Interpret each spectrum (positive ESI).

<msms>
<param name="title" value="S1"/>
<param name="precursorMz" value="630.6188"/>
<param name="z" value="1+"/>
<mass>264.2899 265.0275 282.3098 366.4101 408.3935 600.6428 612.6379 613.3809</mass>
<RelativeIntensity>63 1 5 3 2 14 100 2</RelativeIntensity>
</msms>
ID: Ion formula C42H80NO2+; adduct and structure open. A better scan would help confirm this. Much of the strong signal is not assigned to this ion. Observed at 24.4 min.

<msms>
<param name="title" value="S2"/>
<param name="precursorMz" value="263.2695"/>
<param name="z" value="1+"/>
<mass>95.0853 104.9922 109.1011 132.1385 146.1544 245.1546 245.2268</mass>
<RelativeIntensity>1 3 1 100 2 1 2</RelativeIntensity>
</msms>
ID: Tentative composition C14H35N2O2+. Observed at 25.0 min.
Peak assignments: 132.1385: C7H18NO+

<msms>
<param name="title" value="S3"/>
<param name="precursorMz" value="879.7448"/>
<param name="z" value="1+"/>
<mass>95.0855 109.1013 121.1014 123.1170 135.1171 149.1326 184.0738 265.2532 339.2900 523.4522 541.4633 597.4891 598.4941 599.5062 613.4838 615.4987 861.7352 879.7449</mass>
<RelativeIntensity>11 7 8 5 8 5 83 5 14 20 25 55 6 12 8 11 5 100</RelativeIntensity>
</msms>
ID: Small ions: 149.1326 C11H17+, 135.1171 C10H15+, 123.1170 C9H15+, 121.1014 C9H13+, 109.1013 C8H13+, 95.0855 C7H11+. Formula: undetermined. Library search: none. Observed at 24.9 min.

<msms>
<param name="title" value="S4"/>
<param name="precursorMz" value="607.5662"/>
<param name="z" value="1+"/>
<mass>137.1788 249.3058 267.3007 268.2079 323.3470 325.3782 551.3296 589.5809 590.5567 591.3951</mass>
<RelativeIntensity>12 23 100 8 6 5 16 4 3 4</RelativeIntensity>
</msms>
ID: Ion formula C39H75O4+; adduct and structure open. A better scan would help confirm this. Observed at 25.0 min.

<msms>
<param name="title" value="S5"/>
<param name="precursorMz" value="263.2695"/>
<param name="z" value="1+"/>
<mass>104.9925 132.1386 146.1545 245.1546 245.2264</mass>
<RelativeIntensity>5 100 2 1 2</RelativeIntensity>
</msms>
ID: Tentative composition C14H35N2O2+. Observed at 25.2 min.
Peak assignments: 132.1386: C7H18NO+

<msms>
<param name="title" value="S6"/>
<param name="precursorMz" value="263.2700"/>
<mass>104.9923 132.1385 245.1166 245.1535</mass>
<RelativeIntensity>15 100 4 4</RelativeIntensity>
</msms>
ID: Tentative composition C14H35N2O2+. Observed at 24.6 min.
Peak assignments: 132.1385: C7H18NO+

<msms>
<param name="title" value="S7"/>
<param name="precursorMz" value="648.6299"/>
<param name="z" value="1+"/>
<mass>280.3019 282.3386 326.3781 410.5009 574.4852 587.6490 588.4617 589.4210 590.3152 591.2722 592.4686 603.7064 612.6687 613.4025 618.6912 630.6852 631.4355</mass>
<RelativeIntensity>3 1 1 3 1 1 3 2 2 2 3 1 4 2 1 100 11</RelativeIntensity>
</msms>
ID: Ion formula C42H82NO3+; adduct and structure open. A better scan would help confirm this. Much of the strong signal is not assigned to this ion. Observed at 24.6 min.

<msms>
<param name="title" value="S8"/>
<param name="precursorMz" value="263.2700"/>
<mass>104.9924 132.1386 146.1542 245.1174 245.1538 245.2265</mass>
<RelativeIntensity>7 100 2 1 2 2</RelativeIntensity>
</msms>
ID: Tentative composition C14H35N2O2+. Observed at 24.8 min.
Peak assignments: 132.1386: C7H18NO+

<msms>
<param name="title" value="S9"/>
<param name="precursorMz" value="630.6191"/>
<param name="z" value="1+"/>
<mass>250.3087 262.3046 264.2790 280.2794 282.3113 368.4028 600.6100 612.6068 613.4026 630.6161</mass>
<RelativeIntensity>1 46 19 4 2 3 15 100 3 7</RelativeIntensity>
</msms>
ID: C42H80NO2+; most likely C42H81NO3 as [M+H-H2O]+. No structure assigned. A better scan would help confirm this. Observed at 24.6 min.
Peak assignments: 600.6100: C41H78NO+ loss of CH2O; 612.6068: C42H78NO+ loss of H2O; 630.6161: C42H80NO2+ (precursor)

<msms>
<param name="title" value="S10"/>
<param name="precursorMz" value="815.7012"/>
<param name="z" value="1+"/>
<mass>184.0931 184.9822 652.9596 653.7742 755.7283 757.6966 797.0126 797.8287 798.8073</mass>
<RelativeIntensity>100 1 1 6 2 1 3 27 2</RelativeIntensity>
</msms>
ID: Tentative composition C47H96N2O6P+. Observed at 24.7 min.

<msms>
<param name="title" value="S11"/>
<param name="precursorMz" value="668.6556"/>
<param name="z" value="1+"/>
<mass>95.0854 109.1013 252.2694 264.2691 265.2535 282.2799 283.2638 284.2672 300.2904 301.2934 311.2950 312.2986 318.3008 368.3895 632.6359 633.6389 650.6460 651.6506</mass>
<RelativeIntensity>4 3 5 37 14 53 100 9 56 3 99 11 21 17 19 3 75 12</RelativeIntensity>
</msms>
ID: Likely the lipid Cer 42:0;O3 (C42H85NO4, [M+H]+). Observed at 24.9 min.
Peak assignments: 252.2694: C17H34N+; 264.2691: C18H34N+; 265.2535: C18H33O+; 282.2799: C18H36NO+; 283.2638: C18H35O2+; 300.2904: C18H38NO2+; 311.2950: C20H39O2+; 318.3008: C18H40NO3+; 368.3895: C24H50NO+; 632.6359: C42H82NO2+ loss of 2 H2O; 650.6460: C42H84NO3+ loss of H2O

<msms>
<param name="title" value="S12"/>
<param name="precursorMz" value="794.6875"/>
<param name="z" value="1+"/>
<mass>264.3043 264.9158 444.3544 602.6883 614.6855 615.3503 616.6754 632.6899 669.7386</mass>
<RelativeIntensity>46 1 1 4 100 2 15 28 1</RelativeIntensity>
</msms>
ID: Tentative composition C48H92NO7+. A better scan would help confirm this. Observed at 24.5 min.

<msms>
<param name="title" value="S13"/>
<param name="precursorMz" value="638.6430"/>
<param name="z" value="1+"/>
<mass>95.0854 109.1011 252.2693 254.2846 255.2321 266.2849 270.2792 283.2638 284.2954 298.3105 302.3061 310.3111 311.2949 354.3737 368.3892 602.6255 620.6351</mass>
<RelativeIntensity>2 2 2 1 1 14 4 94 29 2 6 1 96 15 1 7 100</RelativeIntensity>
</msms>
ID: Tentatively the lipid Cer 41:0;O2 (C41H83NO3, [M+H]+). A better scan would help confirm this. Observed at 25.3 min.
Peak assignments: 266.2849: C18H36N+; 283.2638: C18H35O2+; 284.2954: C18H38NO+; 302.3061: C18H40NO2+; 311.2949: C20H39O2+; 354.3737: C23H48NO+; 602.6255: C41H80NO+ loss of 2 H2O; 620.6351: C41H82NO2+ loss of H2O

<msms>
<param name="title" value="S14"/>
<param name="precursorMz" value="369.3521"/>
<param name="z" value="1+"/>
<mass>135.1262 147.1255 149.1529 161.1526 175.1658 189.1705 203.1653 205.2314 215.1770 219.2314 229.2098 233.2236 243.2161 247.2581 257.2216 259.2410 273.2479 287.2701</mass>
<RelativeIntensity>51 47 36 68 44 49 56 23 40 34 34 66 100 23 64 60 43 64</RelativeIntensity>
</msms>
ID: Ion formula C27H45+; adduct and structure open. A better scan would help confirm this. Much of the strong signal is not assigned to this ion. Observed at 25.2 min.

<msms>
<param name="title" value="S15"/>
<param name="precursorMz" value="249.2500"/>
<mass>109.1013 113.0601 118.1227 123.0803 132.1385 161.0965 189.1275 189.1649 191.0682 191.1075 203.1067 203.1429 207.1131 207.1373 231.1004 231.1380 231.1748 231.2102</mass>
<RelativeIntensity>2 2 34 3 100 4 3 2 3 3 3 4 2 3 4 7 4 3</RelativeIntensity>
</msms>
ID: Formula: undetermined. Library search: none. Observed at 25.3 min.

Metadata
Source: Homo sapiens
MS platform: LTQ Velos ETD
Sample: method: LC-MS/MS lipidomics, positive mode; material: blood plasma
Dataset: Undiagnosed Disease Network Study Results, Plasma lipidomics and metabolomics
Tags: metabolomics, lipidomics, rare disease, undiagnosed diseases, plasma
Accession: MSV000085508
